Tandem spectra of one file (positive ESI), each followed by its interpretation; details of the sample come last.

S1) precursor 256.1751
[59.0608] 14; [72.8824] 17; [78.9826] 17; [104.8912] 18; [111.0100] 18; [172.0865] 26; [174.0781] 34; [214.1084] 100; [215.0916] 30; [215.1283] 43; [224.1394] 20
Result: Best ion formula, uncertain: C10H26NO6+. Another ion of the same compound would help confirm this. Retention time: 11.7 min.

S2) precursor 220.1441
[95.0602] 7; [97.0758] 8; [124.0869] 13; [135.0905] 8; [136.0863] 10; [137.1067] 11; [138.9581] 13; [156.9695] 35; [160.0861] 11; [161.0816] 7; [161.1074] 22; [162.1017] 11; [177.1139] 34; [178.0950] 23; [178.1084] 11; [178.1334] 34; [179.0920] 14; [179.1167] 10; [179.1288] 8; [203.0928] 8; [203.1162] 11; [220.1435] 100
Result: Best ion formula, uncertain: C12H18N3O+. A better scan would help confirm this. Retention time: 11.8 min.
Assigned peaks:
  95.0602 C5H7N2+
  97.0758 C5H9N2+
  124.0869 C6H10N3+ (C6H8O lost)
  136.0863 C7H10N3+ (C5H8O lost)
  137.1067 C8H13N2+ (C4H5NO lost)
  160.0861 C9H10N3+ (C3H8O lost)
  161.1074 C10H13N2+ (C2H5NO lost)
  162.1017 C9H12N3+ (C3H6O lost)
  178.1334 C10H16N3+ (C2H2O lost)
  220.1435 C12H18N3O+ (precursor)

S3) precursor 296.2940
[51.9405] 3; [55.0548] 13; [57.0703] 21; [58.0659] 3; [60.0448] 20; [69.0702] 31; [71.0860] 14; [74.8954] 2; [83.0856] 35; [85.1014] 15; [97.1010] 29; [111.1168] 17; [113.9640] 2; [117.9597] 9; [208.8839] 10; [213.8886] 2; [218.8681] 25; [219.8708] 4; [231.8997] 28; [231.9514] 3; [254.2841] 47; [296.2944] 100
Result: Ion formula C19H38NO+; adduct and structure open. A better scan would help confirm this. Retention time: 11.8 min.
Assigned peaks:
  55.0548 C4H7+
  57.0703 C4H9+
  58.0659 C3H8N+
  60.0448 C2H6NO+
  69.0702 C5H9+
  71.0860 C5H11+
  83.0856 C6H11+
  85.1014 C6H13+
  97.1010 C7H13+
  111.1168 C8H15+
  254.2841 C17H36N+ (C2H2O lost)
  296.2944 C19H38NO+ (precursor)

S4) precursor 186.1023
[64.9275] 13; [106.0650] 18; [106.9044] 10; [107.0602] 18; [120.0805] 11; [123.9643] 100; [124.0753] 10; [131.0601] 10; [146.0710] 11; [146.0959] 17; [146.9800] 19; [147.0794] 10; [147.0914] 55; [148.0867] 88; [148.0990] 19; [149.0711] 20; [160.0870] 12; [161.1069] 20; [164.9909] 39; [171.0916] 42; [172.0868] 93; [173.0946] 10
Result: Best ion formula, uncertain: C11H12N3+. Another ion of the same compound would help confirm this. Retention time: 11.8 min.
Assigned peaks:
  106.0650 C7H8N+ (C4H4N2 lost)
  107.0602 C6H7N2+ (C5H5N lost)
  120.0805 C8H10N+ (C3H2N2 lost)
  131.0601 C8H7N2+ (C3H5N lost)
  146.0710 C8H8N3+ (C3H4 lost)
  146.0959 C10H12N+ (CN2 lost)
  147.0794 C8H9N3+•
  147.0914 C9H11N2+ (C2HN lost)
  148.0867 C8H10N3+ (C3H2 lost)
  160.0870 C9H10N3+ (C2H2 lost)
  172.0868 C10H10N3+ (CH2 lost)

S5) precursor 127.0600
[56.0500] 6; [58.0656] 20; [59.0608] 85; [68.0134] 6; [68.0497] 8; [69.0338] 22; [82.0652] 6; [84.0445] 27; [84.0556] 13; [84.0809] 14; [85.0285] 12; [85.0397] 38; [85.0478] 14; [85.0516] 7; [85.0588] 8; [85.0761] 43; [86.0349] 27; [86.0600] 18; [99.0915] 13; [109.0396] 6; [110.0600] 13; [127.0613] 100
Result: Ion formula C4H7N4O+; adduct and structure open. Retention time: 11.7 min.

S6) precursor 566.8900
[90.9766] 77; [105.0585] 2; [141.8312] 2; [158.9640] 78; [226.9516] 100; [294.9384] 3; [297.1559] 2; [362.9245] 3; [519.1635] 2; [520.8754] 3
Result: Reads as inorganic or metal-containing ion. Retention time: 11.8 min.

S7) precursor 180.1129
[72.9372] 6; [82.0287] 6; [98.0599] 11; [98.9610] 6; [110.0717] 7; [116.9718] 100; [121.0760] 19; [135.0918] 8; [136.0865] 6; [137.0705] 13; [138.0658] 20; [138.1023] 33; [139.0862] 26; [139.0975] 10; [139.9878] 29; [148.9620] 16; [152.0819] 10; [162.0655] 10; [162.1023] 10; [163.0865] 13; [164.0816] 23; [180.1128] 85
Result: Ion C9H14N3O+, likely [M+H]+ of C9H13N3O; structure open. Retention time: 11.7 min.
Assigned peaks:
  82.0287 C4H4NO+ (C5H10N2 lost)
  98.0599 C5H8NO+ (C4H6N2 lost)
  110.0717 C5H8N3+ (C4H6O lost)
  121.0760 C7H9N2+ (C2H5NO lost)
  135.0918 C8H11N2+ (CH3NO lost)
  136.0865 C7H10N3+ (C2H4O lost)
  137.0705 C7H9N2O+ (C2H5N lost)
  138.0658 C6H8N3O+ (C3H6 lost)
  138.1023 C7H12N3+ (C2H2O lost)
  139.0862 C7H11N2O+ (C2H3N lost)
  152.0819 C7H10N3O+ (C2H4 lost)
  162.1023 C9H12N3+ (H2O lost)
  163.0865 C9H11N2O+ (NH3 lost)
  164.0816 C8H10N3O+ (CH4 lost)
  180.1128 C9H14N3O+ (precursor)

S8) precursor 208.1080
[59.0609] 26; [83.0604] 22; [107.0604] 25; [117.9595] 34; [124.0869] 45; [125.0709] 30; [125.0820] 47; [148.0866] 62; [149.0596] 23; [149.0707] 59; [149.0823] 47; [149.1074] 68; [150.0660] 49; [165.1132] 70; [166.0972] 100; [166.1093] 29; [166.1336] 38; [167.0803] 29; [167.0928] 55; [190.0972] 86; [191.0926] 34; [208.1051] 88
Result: Precursor loses H2O to 190.0972, C2H2O to 166.0972, C2H4O2 to 148.0866. By mass alone: 167.0928 C7H11N4O+, 166.0972 C8H12N3O+, 149.1074 C9H13N2+, 149.0823 C7H9N4+, 148.0866 C8H10N3+, 125.0709 C6H9N2O+, 124.0869 C6H10N3+, 107.0604 C6H7N2+, 83.0604 C4H7N2+, 59.0609 C2H7N2+. No formula scored well. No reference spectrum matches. Retention time: 11.8 min.

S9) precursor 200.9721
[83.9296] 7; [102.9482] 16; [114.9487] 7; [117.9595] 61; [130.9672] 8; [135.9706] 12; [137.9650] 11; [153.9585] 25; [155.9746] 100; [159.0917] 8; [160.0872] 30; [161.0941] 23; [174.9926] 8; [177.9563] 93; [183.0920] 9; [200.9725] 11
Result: Reads as inorganic or metal-containing ion. Retention time: 11.8 min.

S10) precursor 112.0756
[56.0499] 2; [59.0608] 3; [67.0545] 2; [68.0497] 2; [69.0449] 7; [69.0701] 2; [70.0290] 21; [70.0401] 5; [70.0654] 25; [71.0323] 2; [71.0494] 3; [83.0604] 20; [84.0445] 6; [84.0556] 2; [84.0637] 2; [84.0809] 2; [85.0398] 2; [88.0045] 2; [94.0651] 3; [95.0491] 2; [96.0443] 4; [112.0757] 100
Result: Ion C6H10NO+, likely [M+H]+ of C6H9NO; structure open. Retention time: 11.7 min.
Assigned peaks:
  56.0499 C3H6N+ (C3H4O lost)
  67.0545 C5H7+ (CH3NO lost)
  68.0497 C4H6N+ (C2H4O lost)
  69.0701 C5H9+ (HNCO lost)
  70.0290 C3H4NO+ (C3H6 lost)
  70.0654 C4H8N+ (C2H2O lost)
  71.0494 C4H7O+ (C2H3N lost)
  84.0445 C4H6NO+ (C2H4 lost)
  84.0809 C5H10N+ (CO lost)
  94.0651 C6H8N+ (H2O lost)
  95.0491 C6H7O+ (NH3 lost)
  96.0443 C5H6NO+ (CH4 lost)
  112.0757 C6H10NO+ (precursor)

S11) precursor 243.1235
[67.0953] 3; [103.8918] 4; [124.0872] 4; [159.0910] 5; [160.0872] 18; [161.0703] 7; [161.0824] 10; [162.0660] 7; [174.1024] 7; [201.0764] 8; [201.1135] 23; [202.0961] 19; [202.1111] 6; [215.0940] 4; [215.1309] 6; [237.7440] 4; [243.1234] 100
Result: Best ion formula, uncertain: C13H15N4O+. A better scan would help confirm this. Retention time: 11.7 min.
Assigned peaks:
  124.0872 C6H10N3+
  159.0910 C10H11N2+ (C3H4N2O lost)
  160.0872 C9H10N3+ (C4H5NO lost)
  161.0703 C9H9N2O+ (C4H6N2 lost)
  161.0824 C8H9N4+ (C5H6O lost)
  162.0660 C8H8N3O+ (C5H7N lost)
  174.1024 C10H12N3+ (C3H3NO lost)
  201.0764 C10H9N4O+ (C3H6 lost)
  201.1135 C11H13N4+ (C2H2O lost)
  243.1234 C13H15N4O+ (precursor)

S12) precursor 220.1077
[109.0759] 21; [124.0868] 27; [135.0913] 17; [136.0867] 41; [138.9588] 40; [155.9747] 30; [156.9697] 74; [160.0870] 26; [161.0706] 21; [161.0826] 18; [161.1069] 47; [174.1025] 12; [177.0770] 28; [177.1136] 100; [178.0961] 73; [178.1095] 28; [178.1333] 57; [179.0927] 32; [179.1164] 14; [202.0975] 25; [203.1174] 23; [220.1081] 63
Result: Best ion formula, uncertain: C11H14N3O2+. The call may need more than this one scan. Retention time: 11.8 min.

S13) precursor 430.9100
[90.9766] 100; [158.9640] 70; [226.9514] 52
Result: Reads as inorganic or metal-containing ion. Retention time: 11.8 min.

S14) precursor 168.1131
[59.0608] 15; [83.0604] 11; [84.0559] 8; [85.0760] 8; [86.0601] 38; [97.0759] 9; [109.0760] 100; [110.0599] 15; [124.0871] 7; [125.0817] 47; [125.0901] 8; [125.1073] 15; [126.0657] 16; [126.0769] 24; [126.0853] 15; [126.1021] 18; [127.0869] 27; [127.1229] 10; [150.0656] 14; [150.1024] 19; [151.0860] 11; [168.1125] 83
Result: Ion C8H14N3O+, likely [M+H]+ of C8H13N3O; structure open. Retention time: 11.8 min.
Assigned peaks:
  59.0608 C2H7N2+
  83.0604 C4H7N2+ (C4H7NO lost)
  84.0559 C3H6N3+ (C5H8O lost)
  85.0760 C4H9N2+ (C4H5NO lost)
  86.0601 C4H8NO+ (C4H6N2 lost)
  97.0759 C5H9N2+ (C3H5NO lost)
  109.0760 C6H9N2+ (C2H5NO lost)
  110.0599 C6H8NO+ (C2H6N2 lost)
  124.0871 C6H10N3+ (C2H4O lost)
  125.1073 C7H13N2+ (HNCO lost)
  126.0657 C5H8N3O+ (C3H6 lost)
  126.1021 C6H12N3+ (C2H2O lost)
  127.0869 C6H11N2O+ (C2H3N lost)
  150.1024 C8H12N3+ (H2O lost)
  151.0860 C8H11N2O+ (NH3 lost)
  168.1125 C8H14N3O+ (precursor)

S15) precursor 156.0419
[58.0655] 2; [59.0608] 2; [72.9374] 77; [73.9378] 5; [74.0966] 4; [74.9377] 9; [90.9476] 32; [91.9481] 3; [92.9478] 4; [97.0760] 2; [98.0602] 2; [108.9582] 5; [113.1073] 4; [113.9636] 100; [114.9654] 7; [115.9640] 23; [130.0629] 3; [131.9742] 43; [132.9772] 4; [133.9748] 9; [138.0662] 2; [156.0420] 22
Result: Reads as inorganic or metal-containing ion. A better scan would help confirm this. Retention time: 11.8 min.

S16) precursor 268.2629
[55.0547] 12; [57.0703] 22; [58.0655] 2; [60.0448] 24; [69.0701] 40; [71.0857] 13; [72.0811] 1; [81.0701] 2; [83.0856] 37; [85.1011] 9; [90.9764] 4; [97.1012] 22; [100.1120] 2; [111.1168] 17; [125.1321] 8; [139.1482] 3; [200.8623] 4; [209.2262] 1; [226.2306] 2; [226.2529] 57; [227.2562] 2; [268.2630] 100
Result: Best ion formula, uncertain: C17H34NO+. Retention time: 11.8 min.
Assigned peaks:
  55.0547 C4H7+
  57.0703 C4H9+
  60.0448 C2H6NO+
  69.0701 C5H9+
  71.0857 C5H11+
  83.0856 C6H11+
  85.1011 C6H13+
  97.1012 C7H13+
  111.1168 C8H15+
  125.1321 C9H17+
  139.1482 C10H19+
  226.2529 C15H32N+ (C2H2O lost)
  268.2630 C17H34NO+ (precursor)

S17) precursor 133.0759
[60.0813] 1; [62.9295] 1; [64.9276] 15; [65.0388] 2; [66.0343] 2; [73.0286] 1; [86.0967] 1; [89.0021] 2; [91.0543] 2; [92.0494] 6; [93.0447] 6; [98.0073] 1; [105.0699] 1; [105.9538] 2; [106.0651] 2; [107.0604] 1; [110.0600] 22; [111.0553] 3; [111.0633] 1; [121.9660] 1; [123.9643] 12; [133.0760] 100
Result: Ion formula C8H9N2+; adduct and structure open. Possibly formed in the source. Retention time: 11.8 min.

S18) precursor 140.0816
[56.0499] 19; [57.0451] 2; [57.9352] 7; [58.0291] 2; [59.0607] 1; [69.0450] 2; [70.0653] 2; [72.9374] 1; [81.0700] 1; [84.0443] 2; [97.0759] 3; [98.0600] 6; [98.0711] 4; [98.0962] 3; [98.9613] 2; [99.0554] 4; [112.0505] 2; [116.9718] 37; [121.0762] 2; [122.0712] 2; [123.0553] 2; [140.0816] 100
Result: Ion C6H10N3O+, likely [M+H]+ of C6H9N3O; structure open. Retention time: 11.7 min.

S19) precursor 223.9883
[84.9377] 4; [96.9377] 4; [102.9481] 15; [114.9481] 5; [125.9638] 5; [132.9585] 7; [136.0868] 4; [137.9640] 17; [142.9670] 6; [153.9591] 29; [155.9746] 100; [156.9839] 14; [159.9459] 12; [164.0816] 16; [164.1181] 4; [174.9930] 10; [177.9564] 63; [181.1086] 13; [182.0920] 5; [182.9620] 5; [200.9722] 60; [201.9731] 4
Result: Reads as inorganic or metal-containing ion. Retention time: 11.8 min.

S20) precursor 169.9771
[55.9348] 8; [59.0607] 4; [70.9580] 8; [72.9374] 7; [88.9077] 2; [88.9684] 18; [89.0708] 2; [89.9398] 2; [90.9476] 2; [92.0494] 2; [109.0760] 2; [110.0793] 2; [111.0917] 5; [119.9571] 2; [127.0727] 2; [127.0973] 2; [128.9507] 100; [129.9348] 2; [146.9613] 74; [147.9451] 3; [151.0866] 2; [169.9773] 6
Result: Reads as inorganic or metal-containing ion. Retention time: 11.8 min.

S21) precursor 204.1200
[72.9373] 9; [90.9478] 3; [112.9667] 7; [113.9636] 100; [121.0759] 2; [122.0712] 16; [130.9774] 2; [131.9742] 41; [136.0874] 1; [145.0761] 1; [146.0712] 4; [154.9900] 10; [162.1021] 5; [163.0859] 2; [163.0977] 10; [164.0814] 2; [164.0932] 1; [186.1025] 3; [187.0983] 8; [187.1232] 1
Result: By mass alone: 122.0712 C6H8N3+. No formula scored well. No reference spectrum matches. Retention time: 11.8 min.

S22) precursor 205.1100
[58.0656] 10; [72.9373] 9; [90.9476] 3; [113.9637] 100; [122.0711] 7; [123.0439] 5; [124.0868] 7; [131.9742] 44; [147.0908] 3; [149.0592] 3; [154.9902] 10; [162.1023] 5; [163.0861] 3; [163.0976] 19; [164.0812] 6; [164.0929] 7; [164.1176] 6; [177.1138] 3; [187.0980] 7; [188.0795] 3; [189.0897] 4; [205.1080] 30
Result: By mass alone: 163.0976 C8H11N4+, 162.1023 C9H12N3+, 124.0868 C6H10N3+, 122.0711 C6H8N3+, 58.0656 C3H8N+. No formula scored well. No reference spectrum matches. Retention time: 11.8 min.

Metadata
Source given for the study: C57BL/6N
Instrument: Q Exactive
Sample metadata: material: rodent bedding; method: C18 reverse phase, positive mode, Q Exactive; extract: methanol-water (1:1); latitude and longitude as deposited: 42.06 N, 87.67 W; time: surgery
Title: ONR Primary - Stool
Tags: sleep, GNPS, ONR, Stool, Metabolomics
